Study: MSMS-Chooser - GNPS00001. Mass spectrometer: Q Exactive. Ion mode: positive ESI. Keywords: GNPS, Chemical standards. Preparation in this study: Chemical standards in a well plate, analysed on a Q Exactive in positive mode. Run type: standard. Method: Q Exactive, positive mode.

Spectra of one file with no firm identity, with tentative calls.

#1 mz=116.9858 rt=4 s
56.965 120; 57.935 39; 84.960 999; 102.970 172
Reads as inorganic or metal-containing ion. Confidence 0.80.

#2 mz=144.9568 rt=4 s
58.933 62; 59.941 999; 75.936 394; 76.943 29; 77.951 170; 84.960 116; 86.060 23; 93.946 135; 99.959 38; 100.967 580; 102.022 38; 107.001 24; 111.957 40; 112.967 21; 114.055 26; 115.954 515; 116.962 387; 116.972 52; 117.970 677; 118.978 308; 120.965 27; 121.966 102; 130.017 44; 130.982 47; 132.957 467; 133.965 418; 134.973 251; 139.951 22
Reads as inorganic or metal-containing ion. Confidence 0.80.

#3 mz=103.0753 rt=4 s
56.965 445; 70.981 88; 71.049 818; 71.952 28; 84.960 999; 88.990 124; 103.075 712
Likely formula C5H10O2 ([M+H]+, ion C5H11O2+).

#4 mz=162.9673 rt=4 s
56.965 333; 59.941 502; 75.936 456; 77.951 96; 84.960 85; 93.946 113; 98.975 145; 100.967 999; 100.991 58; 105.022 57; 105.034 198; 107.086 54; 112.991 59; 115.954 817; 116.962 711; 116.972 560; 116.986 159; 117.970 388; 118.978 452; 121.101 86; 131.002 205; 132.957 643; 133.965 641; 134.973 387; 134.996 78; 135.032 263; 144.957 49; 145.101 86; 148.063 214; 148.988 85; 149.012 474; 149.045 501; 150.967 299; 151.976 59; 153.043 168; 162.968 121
Reads as inorganic or metal-containing ion. Confidence 0.80.

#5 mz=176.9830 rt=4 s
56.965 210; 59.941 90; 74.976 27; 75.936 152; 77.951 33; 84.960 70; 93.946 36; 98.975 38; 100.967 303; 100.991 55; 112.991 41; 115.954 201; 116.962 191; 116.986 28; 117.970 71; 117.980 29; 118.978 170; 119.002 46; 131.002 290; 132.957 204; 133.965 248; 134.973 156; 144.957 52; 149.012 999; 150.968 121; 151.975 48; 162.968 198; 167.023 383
Reads as inorganic or metal-containing ion. Confidence 0.80.

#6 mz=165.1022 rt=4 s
86.993 23; 105.003 42; 119.019 174; 122.084 26; 137.030 50; 150.079 999 C8H10N2O+•; 165.102 716 C9H13N2O+ precursor
Tentative composition C9H13N2O+. The call may need more than this one scan. Confidence 0.78.
Ranked candidates for C9H12N2O [M+H]+: 4-(2-methylpyrimidin-4-yl)butan-2-one, CC(=O)CCc1ccnc(C)n1, p=0.22; 4-(3-methylpyrazin-2-yl)butan-2-one, CC(=O)CCc1nccnc1C, p=0.08; something else, p=0.70

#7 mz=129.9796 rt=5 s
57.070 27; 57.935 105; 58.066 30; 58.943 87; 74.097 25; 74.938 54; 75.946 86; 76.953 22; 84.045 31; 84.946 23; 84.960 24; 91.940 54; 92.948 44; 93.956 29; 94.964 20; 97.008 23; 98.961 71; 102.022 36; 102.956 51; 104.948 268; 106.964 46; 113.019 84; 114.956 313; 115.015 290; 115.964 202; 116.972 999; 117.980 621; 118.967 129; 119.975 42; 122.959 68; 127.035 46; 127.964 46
Reads as inorganic or metal-containing ion. Confidence 0.80.

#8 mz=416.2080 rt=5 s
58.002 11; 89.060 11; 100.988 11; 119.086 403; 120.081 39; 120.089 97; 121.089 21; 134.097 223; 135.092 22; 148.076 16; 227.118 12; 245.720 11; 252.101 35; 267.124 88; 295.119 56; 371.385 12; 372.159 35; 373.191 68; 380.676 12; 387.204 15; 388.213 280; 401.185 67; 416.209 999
Candidate ion formulas, none certain: C24H26N5O2+ (84% of fragment height). If right, neutral C24H25N5O2, [M+H]+. If C24H26N5O2+: assigned ions: 388.213 C23H26N5O+, 295.119 C16H15N4O2+, 267.124 C15H15N4O+, 135.092 C8H11N2+, 134.097 C9H12N+, 120.081 C8H10N+, 119.086 C9H11+. Mass differences fit CO to 388.213.

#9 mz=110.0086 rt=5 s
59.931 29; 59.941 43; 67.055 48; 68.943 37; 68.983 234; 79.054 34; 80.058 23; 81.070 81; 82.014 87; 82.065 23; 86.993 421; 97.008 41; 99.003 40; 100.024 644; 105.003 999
Probably not a sample metabolite as such: magnesium adduct ion, MgC3H4NO2+. Confidence 0.97.

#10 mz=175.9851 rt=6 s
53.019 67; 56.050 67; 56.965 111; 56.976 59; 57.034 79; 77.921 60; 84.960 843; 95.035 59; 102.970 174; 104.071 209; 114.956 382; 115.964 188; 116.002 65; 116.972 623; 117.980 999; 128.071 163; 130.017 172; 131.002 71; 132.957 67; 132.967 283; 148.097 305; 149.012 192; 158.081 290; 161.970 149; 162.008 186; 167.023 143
Reads as inorganic or metal-containing ion. Confidence 0.80.

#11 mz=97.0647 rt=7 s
51.954 10; 55.018 43 C3H3O+ loss of C3H6; 55.055 61 C4H7+ loss of C2H2O; 55.935 66; 55.946 201; 56.046 9; 56.943 46; 67.055 32 C5H7+ loss of CH2O; 68.943 14; 69.034 69 C4H5O+ loss of C2H4; 69.042 10; 69.070 138 C5H9+ loss of CO; 71.941 77; 72.938 70; 79.054 128 C6H7+ loss of H2O; 90.948 13; 97.065 999 C6H9O+ precursor
The ion is C6H9O+. Confidence 1.00.
Ranked candidates for C6H8O [M+H]+: 2-cyclohexen-1-one, O=C1C=CCCC1, p=0.48; something else, p=0.52

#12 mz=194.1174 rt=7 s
58.066 148 C3H8N+; 82.967 13; 84.960 38; 107.049 17; 135.044 530 C8H7O2+ loss of C3H9N; 147.107 11; 149.012 20; 157.899 12; 160.030 12; 166.985 41; 167.023 14; 187.099 14; 194.118 999 C11H16NO2+ precursor
Tentative composition C11H16NO2+. The call may need more than this one scan. Confidence 0.67.

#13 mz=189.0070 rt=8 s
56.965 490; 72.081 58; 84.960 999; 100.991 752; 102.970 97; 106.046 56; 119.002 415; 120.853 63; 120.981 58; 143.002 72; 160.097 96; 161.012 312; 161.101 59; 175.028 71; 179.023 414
Probably not a sample metabolite as such: calcium adduct ion, CaC5H9O5+. Confidence 0.97.

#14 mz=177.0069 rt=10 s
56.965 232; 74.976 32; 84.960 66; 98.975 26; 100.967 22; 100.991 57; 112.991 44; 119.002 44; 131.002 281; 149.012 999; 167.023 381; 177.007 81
Probably not a sample metabolite as such: calcium adduct ion, CaC4H9O5+. Confidence 0.97.

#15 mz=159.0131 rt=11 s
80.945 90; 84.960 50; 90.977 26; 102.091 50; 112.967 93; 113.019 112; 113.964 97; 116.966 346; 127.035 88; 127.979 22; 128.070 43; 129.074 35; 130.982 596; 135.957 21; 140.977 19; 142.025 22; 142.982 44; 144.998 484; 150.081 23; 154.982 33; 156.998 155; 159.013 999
Reads as inorganic or metal-containing ion. Confidence 0.80.

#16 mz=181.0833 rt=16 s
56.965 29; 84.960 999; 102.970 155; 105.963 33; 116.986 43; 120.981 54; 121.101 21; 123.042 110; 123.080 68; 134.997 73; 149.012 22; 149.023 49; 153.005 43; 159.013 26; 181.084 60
Tentative composition C8H14NaO3+. The call may need more than this one scan. Much of the strong signal is not assigned to this ion.
